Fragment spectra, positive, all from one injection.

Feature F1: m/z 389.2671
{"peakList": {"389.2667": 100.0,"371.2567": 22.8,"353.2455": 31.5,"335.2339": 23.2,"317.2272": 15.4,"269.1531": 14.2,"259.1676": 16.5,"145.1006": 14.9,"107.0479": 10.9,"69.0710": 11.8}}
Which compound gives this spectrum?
Precursor loses H2O to 371.2567, 2 H2O to 353.2455, 3 H2O to 335.2339. Small ions: 145.1006 C11H13+.

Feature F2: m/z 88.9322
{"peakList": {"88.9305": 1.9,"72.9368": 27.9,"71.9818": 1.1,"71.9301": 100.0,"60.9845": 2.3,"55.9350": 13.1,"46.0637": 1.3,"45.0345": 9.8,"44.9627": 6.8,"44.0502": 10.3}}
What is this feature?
Likely inorganic or metal-containing ion. Estimated probability 0.80.

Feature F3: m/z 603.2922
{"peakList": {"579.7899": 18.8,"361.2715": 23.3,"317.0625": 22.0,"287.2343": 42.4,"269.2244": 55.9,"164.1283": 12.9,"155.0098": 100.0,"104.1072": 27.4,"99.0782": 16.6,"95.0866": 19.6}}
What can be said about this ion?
Small ions: 164.1283 C7H18NO3+, 104.1072 C5H14NO+. Commonly read as 104.1072 (choline), though other structures fit.

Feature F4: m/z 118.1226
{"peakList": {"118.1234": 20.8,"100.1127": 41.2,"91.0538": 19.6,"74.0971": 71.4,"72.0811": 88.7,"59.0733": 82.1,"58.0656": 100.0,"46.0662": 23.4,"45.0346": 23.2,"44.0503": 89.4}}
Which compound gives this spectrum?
[M+H]+ of C6H15NO; best candidate, uncertain: N,N-Diethylethanolamine, CCN(CC)CCO. This spectrum alone may not be enough to confirm it. Estimated probability 0.55.
Chance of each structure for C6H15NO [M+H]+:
- 55% N,N-Diethylethanolamine, CCN(CC)CCO
- 45% not listed
Fragment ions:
- 44.0503 C2H6N+
- 58.0656 C3H8N+
- 72.0811 C4H10N+
- 74.0971 C4H12N+
- 100.1127 C6H14N+
- 118.1234 C6H16NO+ (precursor)

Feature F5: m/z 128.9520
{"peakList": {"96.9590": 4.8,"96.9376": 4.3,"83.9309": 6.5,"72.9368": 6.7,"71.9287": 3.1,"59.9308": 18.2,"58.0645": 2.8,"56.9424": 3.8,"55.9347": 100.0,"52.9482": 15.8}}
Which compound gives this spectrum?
Likely inorganic or metal-containing ion. Estimated probability 0.80.

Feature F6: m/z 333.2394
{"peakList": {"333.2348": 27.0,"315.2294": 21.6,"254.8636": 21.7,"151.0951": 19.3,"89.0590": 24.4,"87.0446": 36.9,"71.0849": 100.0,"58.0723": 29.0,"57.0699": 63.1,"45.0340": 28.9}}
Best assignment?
Precursor loses H2O to 315.2294. Small ions: 57.0699 C4H9+.

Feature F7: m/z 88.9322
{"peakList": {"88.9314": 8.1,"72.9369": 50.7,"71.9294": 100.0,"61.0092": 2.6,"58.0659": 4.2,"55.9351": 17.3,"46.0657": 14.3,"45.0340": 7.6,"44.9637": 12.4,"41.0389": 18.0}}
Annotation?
Likely inorganic or metal-containing ion. Estimated probability 0.80.

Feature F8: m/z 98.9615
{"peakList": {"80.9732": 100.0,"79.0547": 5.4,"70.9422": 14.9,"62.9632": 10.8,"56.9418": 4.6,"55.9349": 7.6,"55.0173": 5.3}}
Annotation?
Likely inorganic or metal-containing ion. Estimated probability 0.80.

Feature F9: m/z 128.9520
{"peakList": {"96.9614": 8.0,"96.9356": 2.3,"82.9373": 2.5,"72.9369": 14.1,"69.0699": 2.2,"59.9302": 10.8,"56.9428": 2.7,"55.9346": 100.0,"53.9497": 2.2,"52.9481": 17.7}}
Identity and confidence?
Likely inorganic or metal-containing ion. Estimated probability 0.80.

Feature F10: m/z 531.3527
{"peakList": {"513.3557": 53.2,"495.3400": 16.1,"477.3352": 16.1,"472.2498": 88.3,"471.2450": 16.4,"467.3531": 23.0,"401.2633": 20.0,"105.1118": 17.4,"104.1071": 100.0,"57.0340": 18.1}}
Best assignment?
Small ions: 104.1071 C5H14NO+. Commonly read as 104.1071 (choline), though other structures fit.

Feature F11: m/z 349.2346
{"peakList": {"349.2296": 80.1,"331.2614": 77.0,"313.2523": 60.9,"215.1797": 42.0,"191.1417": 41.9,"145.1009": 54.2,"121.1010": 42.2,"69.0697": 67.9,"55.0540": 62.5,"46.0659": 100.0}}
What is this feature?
Small ions: 145.1009 C11H13+, 121.1010 C9H13+, 69.0697 C5H9+, 55.0540 C4H7+.

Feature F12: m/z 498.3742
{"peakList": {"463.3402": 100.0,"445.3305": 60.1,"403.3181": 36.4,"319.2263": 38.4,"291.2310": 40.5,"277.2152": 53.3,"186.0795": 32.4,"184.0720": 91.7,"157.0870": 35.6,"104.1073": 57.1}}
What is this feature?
Small ions: 104.1073 C5H14NO+. Commonly read as 104.1073 (choline), though other structures fit.

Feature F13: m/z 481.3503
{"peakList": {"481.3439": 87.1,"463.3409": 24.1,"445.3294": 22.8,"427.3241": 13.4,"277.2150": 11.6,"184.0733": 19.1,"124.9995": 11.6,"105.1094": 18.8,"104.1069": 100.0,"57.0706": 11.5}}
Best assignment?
Precursor loses 2 H2O to 445.3294. Small ions: 104.1069 C5H14NO+. Commonly read as 104.1069 (choline), though other structures fit.

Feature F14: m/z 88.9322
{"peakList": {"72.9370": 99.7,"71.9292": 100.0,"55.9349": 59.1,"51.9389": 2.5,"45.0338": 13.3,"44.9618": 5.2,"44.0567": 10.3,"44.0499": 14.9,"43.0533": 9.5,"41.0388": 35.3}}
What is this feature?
Likely inorganic or metal-containing ion. Estimated probability 0.80.

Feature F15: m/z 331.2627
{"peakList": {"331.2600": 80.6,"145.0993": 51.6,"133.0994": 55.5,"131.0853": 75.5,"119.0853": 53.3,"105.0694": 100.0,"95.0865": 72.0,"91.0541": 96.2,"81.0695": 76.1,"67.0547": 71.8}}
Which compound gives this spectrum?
Candidate ion formulas, none certain: C22H35O2+ (58% of fragment height). Assuming C22H35O2+: peaks explained: 131.0853 C10H11+, 119.0853 C9H11+, 105.0694 C8H9+, 91.0541 C7H7+, 81.0695 C6H9+, 67.0547 C5H7+.

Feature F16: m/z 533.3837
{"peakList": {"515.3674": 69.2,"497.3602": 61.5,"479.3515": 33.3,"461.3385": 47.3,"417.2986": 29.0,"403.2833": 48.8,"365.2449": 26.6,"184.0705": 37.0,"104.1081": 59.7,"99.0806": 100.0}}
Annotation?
Precursor loses 3 H2O to 479.3515. Small ions: 99.0806 C6H11O+.

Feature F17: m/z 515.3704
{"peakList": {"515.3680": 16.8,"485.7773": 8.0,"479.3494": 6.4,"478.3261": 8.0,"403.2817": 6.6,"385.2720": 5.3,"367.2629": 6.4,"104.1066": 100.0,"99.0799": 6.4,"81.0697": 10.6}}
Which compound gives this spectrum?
Candidate ion formulas, none certain: C27H51N2O7+ (55% of fragment height). Small ions: 104.1066 C5H14NO+, 99.0799 C6H11O+, 81.0697 C6H9+. Commonly read as 104.1066 (choline), though other structures fit.

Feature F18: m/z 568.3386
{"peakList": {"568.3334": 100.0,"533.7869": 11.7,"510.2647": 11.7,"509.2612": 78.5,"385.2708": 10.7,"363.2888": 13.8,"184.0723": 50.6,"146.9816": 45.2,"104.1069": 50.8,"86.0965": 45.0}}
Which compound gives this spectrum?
Best ion formula, uncertain: C28H52NNaO7P+. Estimated probability 0.77.
Fragment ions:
- 86.0965 C5H12N+
- 104.1069 C5H14NO+
- 146.9816 C2H5NaO4P+
- 363.2888 C23H39O3+
- 568.3334 C28H52NNaO7P+ (precursor)

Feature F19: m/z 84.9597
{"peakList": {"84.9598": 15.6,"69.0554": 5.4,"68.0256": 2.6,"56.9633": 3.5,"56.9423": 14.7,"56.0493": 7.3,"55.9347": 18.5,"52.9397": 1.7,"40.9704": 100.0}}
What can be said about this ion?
Likely inorganic or metal-containing ion. Estimated probability 0.80.

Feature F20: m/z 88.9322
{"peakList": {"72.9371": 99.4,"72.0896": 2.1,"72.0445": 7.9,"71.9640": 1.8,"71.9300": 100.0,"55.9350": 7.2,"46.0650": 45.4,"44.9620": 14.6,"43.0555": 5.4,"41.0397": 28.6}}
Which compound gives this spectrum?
Likely inorganic or metal-containing ion. Estimated probability 0.80.

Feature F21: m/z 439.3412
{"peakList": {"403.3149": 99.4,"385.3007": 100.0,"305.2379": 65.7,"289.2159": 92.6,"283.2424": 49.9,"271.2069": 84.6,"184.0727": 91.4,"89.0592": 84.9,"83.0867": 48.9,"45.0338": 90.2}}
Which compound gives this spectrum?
Small ions: 89.0592 C4H9O2+, 45.0338 C2H5O+. Commonly read as 89.0592 (polyethylene glycol unit), though other structures fit.

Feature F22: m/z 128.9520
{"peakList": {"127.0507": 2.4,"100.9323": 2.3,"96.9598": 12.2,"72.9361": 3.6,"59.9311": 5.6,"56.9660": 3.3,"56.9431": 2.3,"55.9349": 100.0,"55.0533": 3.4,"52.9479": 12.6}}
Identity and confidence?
Likely inorganic or metal-containing ion. Estimated probability 0.80.

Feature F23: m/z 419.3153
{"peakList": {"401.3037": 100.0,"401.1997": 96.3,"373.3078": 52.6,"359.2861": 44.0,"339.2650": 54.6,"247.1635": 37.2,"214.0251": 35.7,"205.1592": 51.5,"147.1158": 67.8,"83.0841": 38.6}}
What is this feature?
The ion is C26H43O4+. Some main peaks are unassigned, so the spectrum may be mixed.

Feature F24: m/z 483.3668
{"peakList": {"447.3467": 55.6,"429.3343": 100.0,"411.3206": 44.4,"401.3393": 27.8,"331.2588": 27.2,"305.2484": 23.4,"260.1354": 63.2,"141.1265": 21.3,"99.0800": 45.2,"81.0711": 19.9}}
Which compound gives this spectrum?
Precursor loses 3 H2O to 429.3343. Small ions: 99.0800 C6H11O+.

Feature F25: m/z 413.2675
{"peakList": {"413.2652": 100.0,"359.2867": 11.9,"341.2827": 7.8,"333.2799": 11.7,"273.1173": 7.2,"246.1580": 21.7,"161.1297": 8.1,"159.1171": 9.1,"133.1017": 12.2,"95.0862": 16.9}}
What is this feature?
Small ions: 159.1171 C12H15+.

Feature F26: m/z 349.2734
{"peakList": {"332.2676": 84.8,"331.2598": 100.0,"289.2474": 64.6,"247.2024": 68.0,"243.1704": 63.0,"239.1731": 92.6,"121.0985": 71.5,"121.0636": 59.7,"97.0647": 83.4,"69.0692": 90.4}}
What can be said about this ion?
Best ion formula, uncertain: C22H37O3+. Some main peaks are unassigned, so the spectrum may be mixed.

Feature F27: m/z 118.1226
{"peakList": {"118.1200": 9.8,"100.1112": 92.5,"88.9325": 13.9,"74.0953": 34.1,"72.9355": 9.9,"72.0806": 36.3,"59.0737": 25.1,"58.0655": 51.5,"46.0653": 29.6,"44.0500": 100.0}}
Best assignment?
[M+H]+ of C6H15NO, probably N,N-Diethylethanolamine, CCN(CC)CCO. Class: Organonitrogen compounds. Estimated probability 0.77.
Chance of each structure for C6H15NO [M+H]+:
- 77% N,N-Diethylethanolamine, CCN(CC)CCO
- 23% not listed
Fragment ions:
- 44.0500 C2H6N+
- 46.0653 C2H8N+
- 58.0655 C3H8N+
- 72.0806 C4H10N+
- 100.1112 C6H14N+

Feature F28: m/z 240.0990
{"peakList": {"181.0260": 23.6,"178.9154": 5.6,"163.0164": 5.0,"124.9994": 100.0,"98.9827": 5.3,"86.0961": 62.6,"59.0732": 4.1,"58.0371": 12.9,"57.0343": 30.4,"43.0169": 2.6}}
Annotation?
The ion is C8H19NO5P+. Estimated probability 1.00.
Chance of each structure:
- 30% Glycero-3-phosphocholine, C[N+](C)(C)CCOP(=O)([O-])OCC(O)CO as [M+H-H2O]+
- 21% C[N+](C)(C)CCOP(=O)(O)OCCC=O as [M]+
- 6% C[N+](C)(C)CCOP(=O)([O-])OCC1CO1 as [M+H]+
- 6% 2-oxopropyl 2-(trimethylazaniumyl)ethyl phosphate, CC(=O)COP(=O)([O-])OCC[N+](C)(C)C as [M]+
- 37% not listed
Fragment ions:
- 57.0343 C3H5O+
- 86.0961 C5H12N+
- 124.9994 C2H6O4P+
- 181.0260 C5H10O5P+

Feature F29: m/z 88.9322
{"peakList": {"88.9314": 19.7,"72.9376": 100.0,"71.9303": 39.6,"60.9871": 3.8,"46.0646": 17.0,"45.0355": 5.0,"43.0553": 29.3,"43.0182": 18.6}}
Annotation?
Likely inorganic or metal-containing ion. Estimated probability 0.80.

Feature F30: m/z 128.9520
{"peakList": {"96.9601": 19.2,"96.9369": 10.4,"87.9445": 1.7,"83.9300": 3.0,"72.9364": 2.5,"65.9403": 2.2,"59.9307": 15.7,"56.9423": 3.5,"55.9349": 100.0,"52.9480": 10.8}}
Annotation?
Likely inorganic or metal-containing ion. Estimated probability 0.80.

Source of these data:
Organism: Homo sapiens
Instrument: 6545 Q-TOF LC/MS
Study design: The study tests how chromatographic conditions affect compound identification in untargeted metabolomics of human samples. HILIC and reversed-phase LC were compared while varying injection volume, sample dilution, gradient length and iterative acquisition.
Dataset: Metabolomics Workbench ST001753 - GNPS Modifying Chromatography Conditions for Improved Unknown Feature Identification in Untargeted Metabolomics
